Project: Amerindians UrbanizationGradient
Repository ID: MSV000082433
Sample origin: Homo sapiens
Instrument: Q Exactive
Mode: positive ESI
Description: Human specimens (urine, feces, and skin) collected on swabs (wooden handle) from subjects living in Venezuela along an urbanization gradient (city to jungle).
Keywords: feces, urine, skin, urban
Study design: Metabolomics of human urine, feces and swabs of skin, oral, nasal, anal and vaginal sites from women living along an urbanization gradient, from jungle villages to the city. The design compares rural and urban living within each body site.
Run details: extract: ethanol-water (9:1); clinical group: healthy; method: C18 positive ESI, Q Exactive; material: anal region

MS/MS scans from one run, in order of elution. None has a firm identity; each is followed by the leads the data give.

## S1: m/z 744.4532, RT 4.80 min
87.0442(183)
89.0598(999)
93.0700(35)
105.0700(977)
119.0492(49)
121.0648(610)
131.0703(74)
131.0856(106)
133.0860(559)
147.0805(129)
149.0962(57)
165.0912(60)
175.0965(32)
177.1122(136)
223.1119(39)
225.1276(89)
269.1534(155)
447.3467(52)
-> C38H66NO13+; most likely C38H62O13 as [M+NH4]+. No structure assigned. (p = 0.89).
Fragment ions: 447.3467: C28H47O4+ | 269.1534: C18H21O2+ | 225.1276: C16H17O+ | 177.1122: C8H17O4+ | 165.0912: C10H13O2+ | 149.0962: C10H13O+ | 147.0805: C10H11O+ | 131.0856: C10H11+ | 131.0703: C6H11O3+ | 121.0648: C8H9O+ | 119.0492: C8H7O+ | 105.0700: C8H9+ | 89.0598: C4H9O2+ | 87.0442: C4H7O2+

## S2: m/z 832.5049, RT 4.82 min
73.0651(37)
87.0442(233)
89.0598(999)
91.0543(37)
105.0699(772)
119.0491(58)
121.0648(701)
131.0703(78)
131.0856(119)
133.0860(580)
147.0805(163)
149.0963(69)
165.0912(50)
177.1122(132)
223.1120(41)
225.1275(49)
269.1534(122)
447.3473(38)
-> C42H74NO15+; most likely C42H70O15 as [M+NH4]+. No structure assigned. (p = 0.83).
Fragment ions: 269.1534: C18H21O2+ | 225.1275: C16H17O+ | 223.1120: C16H15O+ | 177.1122: C8H17O4+ | 165.0912: C10H13O2+ | 149.0963: C10H13O+ | 147.0805: C10H11O+ | 131.0856: C10H11+ | 131.0703: C6H11O3+ | 121.0648: C8H9O+ | 119.0491: C8H7O+ | 105.0699: C8H9+ | 89.0598: C4H9O2+ | 87.0442: C4H7O2+

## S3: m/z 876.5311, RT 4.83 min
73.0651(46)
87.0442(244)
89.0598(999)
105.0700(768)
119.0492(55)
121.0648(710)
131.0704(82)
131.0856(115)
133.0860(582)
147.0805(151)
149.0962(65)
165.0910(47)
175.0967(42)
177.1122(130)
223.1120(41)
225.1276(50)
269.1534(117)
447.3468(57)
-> C44H78NO16+; most likely C44H74O16 as [M+NH4]+. No structure assigned. (p = 0.75).
Fragment ions: 447.3468: C28H47O4+ | 269.1534: C18H21O2+ | 225.1276: C16H17O+ | 223.1120: C16H15O+ | 177.1122: C8H17O4+ | 175.0967: C8H15O4+ | 165.0910: C10H13O2+ | 149.0962: C10H13O+ | 147.0805: C10H11O+ | 131.0856: C10H11+ | 131.0704: C6H11O3+ | 121.0648: C8H9O+ | 119.0492: C8H7O+ | 105.0700: C8H9+ | 89.0598: C4H9O2+ | 87.0442: C4H7O2+ | 73.0651: C4H9O+

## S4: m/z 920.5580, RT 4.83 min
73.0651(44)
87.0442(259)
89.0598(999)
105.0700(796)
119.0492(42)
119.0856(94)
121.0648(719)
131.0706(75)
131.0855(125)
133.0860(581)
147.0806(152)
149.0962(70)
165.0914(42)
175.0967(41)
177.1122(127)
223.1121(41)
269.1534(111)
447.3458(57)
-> C46H82NO17+; most likely C46H78O17 as [M+NH4]+. No structure assigned. (p = 0.78).
Fragment ions: 447.3458: C28H47O4+ | 269.1534: C18H21O2+ | 223.1121: C16H15O+ | 177.1122: C8H17O4+ | 175.0967: C8H15O4+ | 165.0914: C10H13O2+ | 149.0962: C10H13O+ | 147.0806: C10H11O+ | 131.0855: C10H11+ | 131.0706: C6H11O3+ | 121.0648: C8H9O+ | 119.0856: C9H11+ | 119.0492: C8H7O+ | 105.0700: C8H9+ | 89.0598: C4H9O2+ | 87.0442: C4H7O2+ | 73.0651: C4H9O+

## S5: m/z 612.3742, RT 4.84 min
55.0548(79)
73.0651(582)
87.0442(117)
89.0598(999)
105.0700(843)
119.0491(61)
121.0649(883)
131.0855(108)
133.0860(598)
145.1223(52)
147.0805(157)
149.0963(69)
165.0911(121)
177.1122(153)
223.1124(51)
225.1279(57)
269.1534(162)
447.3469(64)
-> C32H54NO10+; most likely C32H50O10 as [M+NH4]+. No structure assigned. (p = 0.89).
Fragment ions: 447.3469: C28H47O4+ | 269.1534: C18H21O2+ | 225.1279: C16H17O+ | 223.1124: C16H15O+ | 177.1122: C8H17O4+ | 165.0911: C10H13O2+ | 149.0963: C10H13O+ | 147.0805: C10H11O+ | 145.1223: C8H17O2+ | 131.0855: C10H11+ | 121.0649: C8H9O+ | 119.0491: C8H7O+ | 105.0700: C8H9+ | 89.0598: C4H9O2+ | 87.0442: C4H7O2+ | 73.0651: C4H9O+ | 55.0548: C4H7+
Chance of each structure for C32H50O10 [M+NH4]+: CC(c1ccccc1)c1ccc(OCCOCCOCCOCCOCCOCCOCCOCCOCCO)cc1 (in silico) 9% | OCCOCCOCCOCCOCCOCCOCCOCCOCCOc1ccccc1CCc1ccccc1 (in silico) 3% | none of these 88%

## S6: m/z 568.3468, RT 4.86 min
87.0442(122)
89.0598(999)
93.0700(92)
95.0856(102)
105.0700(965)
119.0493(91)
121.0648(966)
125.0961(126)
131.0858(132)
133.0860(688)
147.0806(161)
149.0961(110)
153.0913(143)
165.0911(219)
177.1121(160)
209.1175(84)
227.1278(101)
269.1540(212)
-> C30H50NO9+; most likely C30H46O9 as [M+NH4]+. No structure assigned. (p = 0.86).
Fragment ions: 269.1540: C18H21O2+ | 227.1278: C12H19O4+ | 209.1175: C12H17O3+ | 177.1121: C8H17O4+ | 165.0911: C10H13O2+ | 153.0913: C9H13O2+ | 149.0961: C10H13O+ | 147.0806: C10H11O+ | 131.0858: C10H11+ | 121.0648: C8H9O+ | 119.0493: C8H7O+ | 105.0700: C8H9+ | 95.0856: C7H11+ | 93.0700: C7H9+ | 89.0598: C4H9O2+ | 87.0442: C4H7O2+
Chance of each structure for C30H46O9 [M+NH4]+: CC(c1ccccc1)c1ccc(OCCOCCOCCOCCOCCOCCOCCOCCO)cc1 (in silico) 10% | none of these 90%

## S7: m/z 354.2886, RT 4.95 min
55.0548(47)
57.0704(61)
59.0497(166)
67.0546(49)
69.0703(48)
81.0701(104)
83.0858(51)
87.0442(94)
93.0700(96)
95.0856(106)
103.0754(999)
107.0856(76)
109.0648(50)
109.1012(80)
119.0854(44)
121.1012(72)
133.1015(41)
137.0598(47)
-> Low-mass fragments fit 109.1012 C8H13+, 107.0856 C8H11+, 95.0856 C7H11+, 93.0700 C7H9+, 87.0442 C4H7O2+, 83.0858 C6H11+, 81.0701 C6H9+, 59.0497 C3H7O+, 57.0704 C4H9+. No confident formula. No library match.

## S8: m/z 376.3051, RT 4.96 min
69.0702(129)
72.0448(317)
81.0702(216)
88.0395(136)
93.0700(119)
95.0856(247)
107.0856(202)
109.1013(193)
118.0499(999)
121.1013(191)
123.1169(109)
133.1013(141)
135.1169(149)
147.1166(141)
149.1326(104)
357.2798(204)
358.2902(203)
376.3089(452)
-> C20H42NO5+; most likely C20H41NO5 as [M+H]+. No structure assigned. (p = 0.80).
Fragment ions: 376.3089: precursor | 149.1326: C11H17+ | 147.1166: C11H15+ | 135.1169: C10H15+ | 123.1169: C9H15+ | 118.0499: C4H8NO3+ | 109.1013: C8H13+ | 107.0856: C8H11+ | 95.0856: C7H11+ | 93.0700: C7H9+ | 88.0395: C3H6NO2+ | 81.0702: C6H9+ | 72.0448: C3H6NO+ | 69.0702: C5H9+

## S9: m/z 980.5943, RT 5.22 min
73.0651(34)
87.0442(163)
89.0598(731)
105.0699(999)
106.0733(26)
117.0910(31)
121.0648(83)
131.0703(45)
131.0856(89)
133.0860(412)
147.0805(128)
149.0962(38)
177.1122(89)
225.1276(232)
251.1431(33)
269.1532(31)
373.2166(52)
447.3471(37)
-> Low-mass fragments fit 131.0856 C10H11+, 105.0699 C8H9+, 89.0598 C4H9O2+, 87.0442 C4H7O2+. No confident formula. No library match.

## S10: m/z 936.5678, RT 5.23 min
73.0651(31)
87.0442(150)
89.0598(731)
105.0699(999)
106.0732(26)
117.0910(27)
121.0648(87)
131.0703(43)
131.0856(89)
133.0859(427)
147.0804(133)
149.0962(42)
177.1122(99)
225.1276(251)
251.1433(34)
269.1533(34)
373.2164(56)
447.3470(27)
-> Ion formula probably C50H82NO15+. (p = 0.53).
Fragment ions: 373.2164: C26H29O2+ | 225.1276: C16H17O+ | 177.1122: C8H17O4+ | 149.0962: C10H13O+ | 147.0804: C10H11O+ | 131.0856: C10H11+ | 131.0703: C6H11O3+ | 121.0648: C8H9O+ | 105.0699: C8H9+ | 89.0598: C4H9O2+ | 87.0442: C4H7O2+

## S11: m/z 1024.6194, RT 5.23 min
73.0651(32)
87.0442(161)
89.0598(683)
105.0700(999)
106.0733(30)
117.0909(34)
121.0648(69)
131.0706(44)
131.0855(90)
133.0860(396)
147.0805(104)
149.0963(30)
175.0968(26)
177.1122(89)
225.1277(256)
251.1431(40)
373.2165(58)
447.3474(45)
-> Low-mass fragments fit 131.0855 C10H11+, 105.0700 C8H9+, 89.0598 C4H9O2+, 87.0442 C4H7O2+. No confident formula. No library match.

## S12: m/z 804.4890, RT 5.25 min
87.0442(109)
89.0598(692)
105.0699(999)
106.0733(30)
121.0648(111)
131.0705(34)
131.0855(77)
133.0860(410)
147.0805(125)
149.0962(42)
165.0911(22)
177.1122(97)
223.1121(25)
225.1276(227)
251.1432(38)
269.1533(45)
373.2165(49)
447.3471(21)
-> C44H70NO12+; most likely C44H66O12 as [M+NH4]+. No structure assigned. (p = 0.72).
Fragment ions: 373.2165: C26H29O2+ | 269.1533: C18H21O2+ | 225.1276: C16H17O+ | 149.0962: C10H13O+ | 147.0805: C10H11O+ | 131.0855: C10H11+ | 121.0648: C8H9O+ | 105.0699: C8H9+ | 87.0442: C4H7O2+

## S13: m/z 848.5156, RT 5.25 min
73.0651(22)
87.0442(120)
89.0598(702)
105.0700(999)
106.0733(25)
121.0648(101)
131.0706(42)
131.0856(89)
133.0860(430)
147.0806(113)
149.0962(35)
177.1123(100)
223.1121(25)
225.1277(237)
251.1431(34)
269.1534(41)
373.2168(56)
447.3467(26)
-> C46H74NO13+; most likely C46H70O13 as [M+NH4]+. No structure assigned. (p = 0.72).
Fragment ions: 373.2168: C26H29O2+ | 269.1534: C18H21O2+ | 225.1277: C16H17O+ | 147.0806: C10H11O+ | 131.0856: C10H11+ | 131.0706: C6H11O3+ | 121.0648: C8H9O+ | 105.0700: C8H9+ | 87.0442: C4H7O2+
Chance of each structure for C46H70O13 [M+NH4]+: CC(OCCOCCOCCOCCOCCOCCOCCOCCOCCOCCOCCOCCOc1ccc(C(C)c2ccccc2)cc1)c1ccccc1 (in silico) 11% | none of these 89%

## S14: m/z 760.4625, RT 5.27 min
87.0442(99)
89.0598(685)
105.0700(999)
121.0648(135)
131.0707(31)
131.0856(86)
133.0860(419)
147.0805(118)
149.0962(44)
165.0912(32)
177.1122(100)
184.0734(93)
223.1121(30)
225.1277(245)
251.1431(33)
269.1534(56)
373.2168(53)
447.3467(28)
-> Low-mass fragments fit 131.0856 C10H11+, 105.0700 C8H9+, 89.0598 C4H9O2+, 87.0442 C4H7O2+. No confident formula. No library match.

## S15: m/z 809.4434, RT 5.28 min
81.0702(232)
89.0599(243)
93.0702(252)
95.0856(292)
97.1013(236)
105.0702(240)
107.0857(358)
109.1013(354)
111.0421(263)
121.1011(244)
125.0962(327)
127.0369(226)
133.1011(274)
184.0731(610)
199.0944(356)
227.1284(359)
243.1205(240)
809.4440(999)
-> Low-mass fragments fit 109.1013 C8H13+, 107.0857 C8H11+, 105.0702 C8H9+, 97.1013 C7H13+, 95.0856 C7H11+, 93.0702 C7H9+, 89.0599 C4H9O2+, 81.0702 C6H9+. No confident formula. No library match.

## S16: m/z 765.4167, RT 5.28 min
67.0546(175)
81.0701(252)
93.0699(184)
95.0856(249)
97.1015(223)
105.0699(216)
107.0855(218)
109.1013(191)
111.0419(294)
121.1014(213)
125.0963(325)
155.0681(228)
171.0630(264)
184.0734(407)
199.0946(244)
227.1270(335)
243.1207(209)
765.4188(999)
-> Low-mass fragments fit 109.1013 C8H13+, 107.0855 C8H11+, 105.0699 C8H9+, 97.1015 C7H13+, 95.0856 C7H11+, 93.0699 C7H9+, 81.0701 C6H9+, 67.0546 C5H7+. No confident formula. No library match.

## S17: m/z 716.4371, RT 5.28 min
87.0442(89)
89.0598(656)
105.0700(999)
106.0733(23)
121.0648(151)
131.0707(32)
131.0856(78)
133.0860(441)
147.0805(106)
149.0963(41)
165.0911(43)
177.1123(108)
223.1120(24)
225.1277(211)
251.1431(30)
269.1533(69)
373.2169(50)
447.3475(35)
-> Ion formula probably C40H62NO10+. (p = 0.57).
Fragment ions: 373.2169: C26H29O2+ | 269.1533: C18H21O2+ | 225.1277: C16H17O+ | 165.0911: C10H13O2+ | 149.0963: C10H13O+ | 147.0805: C10H11O+ | 131.0856: C10H11+ | 121.0648: C8H9O+ | 105.0700: C8H9+ | 87.0442: C4H7O2+

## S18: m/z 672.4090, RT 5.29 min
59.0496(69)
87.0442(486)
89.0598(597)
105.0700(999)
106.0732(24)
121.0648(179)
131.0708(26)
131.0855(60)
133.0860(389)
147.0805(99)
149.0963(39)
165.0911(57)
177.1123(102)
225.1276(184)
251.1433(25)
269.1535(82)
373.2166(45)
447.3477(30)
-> Low-mass fragments fit 131.0855 C10H11+, 105.0700 C8H9+, 89.0598 C4H9O2+, 87.0442 C4H7O2+, 59.0496 C3H7O+. Candidate ion formulas, none certain: C38H58NO9+, score 0.19. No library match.

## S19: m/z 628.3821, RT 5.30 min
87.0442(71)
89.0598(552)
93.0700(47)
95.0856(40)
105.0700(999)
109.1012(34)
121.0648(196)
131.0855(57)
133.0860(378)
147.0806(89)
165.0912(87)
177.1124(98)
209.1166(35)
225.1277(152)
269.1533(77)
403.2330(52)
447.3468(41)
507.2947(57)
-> Low-mass fragments fit 131.0855 C10H11+, 105.0700 C8H9+, 89.0598 C4H9O2+, 87.0442 C4H7O2+. Candidate ion formulas, none certain: C36H54NO8+, score 0.09. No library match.

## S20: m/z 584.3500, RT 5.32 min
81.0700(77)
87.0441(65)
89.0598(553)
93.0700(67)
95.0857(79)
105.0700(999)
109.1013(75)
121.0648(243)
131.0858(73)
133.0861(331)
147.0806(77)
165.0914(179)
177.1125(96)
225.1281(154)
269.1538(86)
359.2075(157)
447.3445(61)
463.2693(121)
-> Low-mass fragments fit 131.0858 C10H11+, 109.1013 C8H13+, 105.0700 C8H9+, 95.0857 C7H11+, 93.0700 C7H9+, 89.0598 C4H9O2+, 87.0441 C4H7O2+, 81.0700 C6H9+. No confident formula. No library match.

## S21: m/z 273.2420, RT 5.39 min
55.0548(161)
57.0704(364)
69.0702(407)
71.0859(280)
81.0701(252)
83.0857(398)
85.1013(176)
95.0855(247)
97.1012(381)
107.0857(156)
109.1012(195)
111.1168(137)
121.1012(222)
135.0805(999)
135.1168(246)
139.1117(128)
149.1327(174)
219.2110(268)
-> C16H33O3+; most likely C16H32O3 as [M+H]+. No structure assigned. Likely class: Fatty Acyls. (p = 0.98).
Fragment ions: 219.2110: C16H27+ | 149.1327: C11H17+ | 139.1117: C9H15O+ | 135.1168: C10H15+ | 111.1168: C8H15+ | 109.1012: C8H13+ | 107.0857: C8H11+ | 97.1012: C7H13+ | 95.0855: C7H11+ | 85.1013: C6H13+ | 83.0857: C6H11+ | 81.0701: C6H9+ | 71.0859: C5H11+ | 69.0702: C5H9+ | 57.0704: C4H9+ | 55.0548: C4H7+

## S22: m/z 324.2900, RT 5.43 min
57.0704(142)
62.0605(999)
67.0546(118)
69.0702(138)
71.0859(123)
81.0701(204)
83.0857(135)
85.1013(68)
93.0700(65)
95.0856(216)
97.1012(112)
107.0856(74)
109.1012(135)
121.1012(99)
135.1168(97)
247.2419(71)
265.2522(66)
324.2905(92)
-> A weak lead: NAE 18:2, C20H37NO2, [M+H]+. (p = 0.68).
Fragment ions: 324.2905: precursor | 265.2522: C18H33O+ | 247.2419: C18H31+ | 135.1168: C10H15+ | 109.1012: C8H13+ | 107.0856: C8H11+ | 97.1012: C7H13+ | 95.0856: C7H11+ | 93.0700: C7H9+ | 85.1013: C6H13+ | 83.0857: C6H11+ | 81.0701: C6H9+ | 71.0859: C5H11+ | 69.0702: C5H9+ | 67.0546: C5H7+ | 62.0605: C2H8NO+ | 57.0704: C4H9+

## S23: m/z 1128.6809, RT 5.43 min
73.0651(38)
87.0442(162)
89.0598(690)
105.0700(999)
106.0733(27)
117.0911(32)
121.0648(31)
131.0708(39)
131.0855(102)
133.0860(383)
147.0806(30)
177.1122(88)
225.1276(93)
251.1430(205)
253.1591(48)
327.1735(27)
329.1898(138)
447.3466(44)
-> Low-mass fragments fit 131.0855 C10H11+, 105.0700 C8H9+, 89.0598 C4H9O2+, 87.0442 C4H7O2+. No confident formula. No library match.

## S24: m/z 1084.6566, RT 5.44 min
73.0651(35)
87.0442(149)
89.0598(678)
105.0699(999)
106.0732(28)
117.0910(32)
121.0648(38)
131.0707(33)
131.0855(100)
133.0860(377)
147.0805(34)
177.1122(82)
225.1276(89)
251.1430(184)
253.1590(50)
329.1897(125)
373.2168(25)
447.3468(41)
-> Low-mass fragments fit 131.0855 C10H11+, 105.0699 C8H9+, 89.0598 C4H9O2+, 87.0442 C4H7O2+. No confident formula. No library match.

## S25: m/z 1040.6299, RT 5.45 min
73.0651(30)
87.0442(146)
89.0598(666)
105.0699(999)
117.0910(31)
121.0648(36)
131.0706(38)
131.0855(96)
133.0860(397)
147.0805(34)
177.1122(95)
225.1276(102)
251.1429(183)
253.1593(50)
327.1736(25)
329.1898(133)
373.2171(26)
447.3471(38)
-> Low-mass fragments fit 131.0855 C10H11+, 105.0699 C8H9+, 89.0598 C4H9O2+, 87.0442 C4H7O2+. No confident formula. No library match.
